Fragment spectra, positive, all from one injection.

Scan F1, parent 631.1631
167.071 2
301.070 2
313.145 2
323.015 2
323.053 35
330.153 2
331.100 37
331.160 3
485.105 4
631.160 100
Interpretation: Likely formula C28H32O15 ([M+Na]+, ion C28H32NaO15+). Eluted at 313 s.
Possible structures for C28H32O15 [M+Na]+ (probability): COc1ccc(-c2oc3cc(OC4OC(CO)C(O)C(O)C4OC4OC(C)C(O)C(O)C4O)cc(O)c3c(=O)c2O)cc1: 0.10 | none of these: 0.90
Peaks: 167.071: C9H11O3+ | 301.070: C16H13O6+ | 323.053: C16H12NaO6+ | 331.100: C12H20NaO9+ | 485.105: C22H22NaO11+ | 631.160: C28H32NaO15+ (precursor)

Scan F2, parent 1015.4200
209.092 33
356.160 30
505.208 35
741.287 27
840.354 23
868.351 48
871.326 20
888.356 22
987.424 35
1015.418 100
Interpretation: Ion formula probably C53H59N8O13+. Eluted at 313 s.
Peaks: 209.092: C10H13N2O3+ | 356.160: C19H22N3O4+ | 840.354: C43H50N7O11+ | 868.351: C44H50N7O12+ | 871.326: C42H47N8O13+ | 987.424: C52H59N8O12+ loss of CO | 1015.418: C53H59N8O13+ (precursor)

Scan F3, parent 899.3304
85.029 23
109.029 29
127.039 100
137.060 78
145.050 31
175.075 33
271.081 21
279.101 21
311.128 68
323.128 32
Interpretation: Ion formula probably C40H55N2O21+. Another ion of the same compound would help confirm this. Eluted at 313 s.
Peaks: 85.029: C4H5O2+ | 109.029: C6H5O2+ | 127.039: C6H7O3+ | 137.060: C8H9O2+ | 145.050: C6H9O4+ | 175.075: C11H11O2+ | 271.081: C12H15O7+ | 279.101: C18H15O3+ | 311.128: C19H19O4+ | 323.128: C20H19O4+

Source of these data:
Sample origin: Baptisia
Acquired on: Orbitrap Fusion
Setting: botanical garden, adult live plants
Title: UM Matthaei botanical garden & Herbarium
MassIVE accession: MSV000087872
